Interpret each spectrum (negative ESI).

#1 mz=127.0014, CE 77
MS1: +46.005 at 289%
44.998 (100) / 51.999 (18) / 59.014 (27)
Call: Likely salt cluster ion: C3H4O4Na-. A better scan would help confirm this. Confidence 0.95. Observed at 788 s.

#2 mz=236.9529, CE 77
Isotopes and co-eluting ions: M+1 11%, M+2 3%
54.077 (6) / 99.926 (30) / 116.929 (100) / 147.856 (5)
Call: Reads as inorganic or metal-containing ion. Confidence 0.65. Observed at 789 s.

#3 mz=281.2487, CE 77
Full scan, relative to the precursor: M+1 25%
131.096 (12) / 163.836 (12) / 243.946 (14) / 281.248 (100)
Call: The ion is C18H33O2-. Observed at 789 s.

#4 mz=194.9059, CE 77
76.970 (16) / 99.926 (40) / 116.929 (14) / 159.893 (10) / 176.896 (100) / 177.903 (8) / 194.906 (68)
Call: Reads as inorganic or metal-containing ion. Confidence 0.80. Observed at 789 s.

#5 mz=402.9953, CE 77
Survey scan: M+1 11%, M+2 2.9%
78.959 (100) O3P- metaphosphate / 79.902 (6) / 111.020 (18) C4H3N2O2- / 158.925 (32) / 159.143 (6) / 204.797 (6)
Call: [M-H]- of C9H14N2O12P2, probably Uridine 5'-diphosphate, O=c1ccn(C2OC(COP(=O)(O)OP(=O)(O)O)C(O)C2O)c(=O)[nH]1. Likely class: Pyrimidine nucleotides. Confidence 0.72. Observed at 789 s.
Chance of each structure for C9H14N2O12P2 [M-H]-: Uridine 5'-diphosphate, O=c1ccn(C2OC(COP(=O)(O)OP(=O)(O)O)C(O)C2O)c(=O)[nH]1: 72%; other: 28%

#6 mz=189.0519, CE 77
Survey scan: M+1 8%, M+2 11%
42.979 (81) / 73.041 (100) C2H5N2O- / 120.044 (89) / 156.179 (82)
Call: C6H9N2O5-; most likely C6H10N2O5 as [M-H]-. No structure assigned. Confidence 0.76. Observed at 789 s.
Chance of each structure for C6H10N2O5 [M-H]-: Glycyl-dl-aspartic acid, NCC(=O)NC(CC(=O)O)C(=O)O: 14%; other: 86%

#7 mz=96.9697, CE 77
78.959 (100) CClO2- loss of H2O / 96.970 (50) precursor
Call: [M-H]- of CH3ClO3; best candidate, uncertain: chloromethanetriol, OC(O)(O)Cl. Confidence 0.56. Observed at 790 s.
Chance of each structure for CH3ClO3 [M-H]-: chloromethanetriol, OC(O)(O)Cl: 56%; other: 44%

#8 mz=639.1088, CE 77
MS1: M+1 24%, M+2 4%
95.028 (12) / 136.964 (13) / 198.993 (71) / 224.972 (100) / 239.996 (36) C7H4N4O4S-• / 241.003 (25) / 251.023 (15) / 253.003 (31) / 255.019 (12) / 267.017 (13) / 292.908 (12) / 295.016 (32) / 373.046 (60) / 399.027 (16) / 417.034 (58)
Call: Ion formula probably C26H23N8O8S2-. A better scan would help confirm this. Confidence 0.70. Observed at 790 s.

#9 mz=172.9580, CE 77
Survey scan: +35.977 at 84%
76.970 (30) CHO2S- loss of CH4O3S / 85.030 (11) / 97.036 (7) / 136.937 (7) C2HO3S2- loss of 2 H2O / 154.947 (100) C2H3O4S2- loss of H2O
Call: Ion formula probably C2H5O5S2-. A better scan would help confirm this. Confidence 0.73. Observed at 790 s.

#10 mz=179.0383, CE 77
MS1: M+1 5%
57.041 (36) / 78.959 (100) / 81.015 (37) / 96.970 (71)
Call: Reads as inorganic or metal-containing ion. Confidence 0.65. Observed at 791 s.

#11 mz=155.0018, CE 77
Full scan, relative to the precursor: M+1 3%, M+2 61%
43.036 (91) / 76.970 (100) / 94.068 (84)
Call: Ion formula probably C3H7O5S-. A better scan would help confirm this. Observed at 791 s.

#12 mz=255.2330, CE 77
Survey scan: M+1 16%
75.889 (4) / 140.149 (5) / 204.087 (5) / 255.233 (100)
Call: The ion is C16H31O2-. Observed at 791 s.

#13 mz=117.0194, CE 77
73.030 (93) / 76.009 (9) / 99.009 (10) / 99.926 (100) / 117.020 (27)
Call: The ion is C4H5O4-. The spectrum may be mixed. Observed at 791 s.

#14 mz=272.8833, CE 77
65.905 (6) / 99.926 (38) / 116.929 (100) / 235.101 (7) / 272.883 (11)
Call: Reads as inorganic or metal-containing ion. Confidence 0.65. Observed at 792 s.

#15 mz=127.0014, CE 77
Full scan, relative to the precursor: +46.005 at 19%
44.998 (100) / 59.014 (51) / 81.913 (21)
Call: Likely salt cluster ion: C3H4O4Na-. A better scan would help confirm this. Confidence 0.94. Observed at 792 s.

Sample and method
Acquired on: Thermo Orbitrap Exploris 240
Run type: pooled QC
This injection: material: Bacterial cells
Data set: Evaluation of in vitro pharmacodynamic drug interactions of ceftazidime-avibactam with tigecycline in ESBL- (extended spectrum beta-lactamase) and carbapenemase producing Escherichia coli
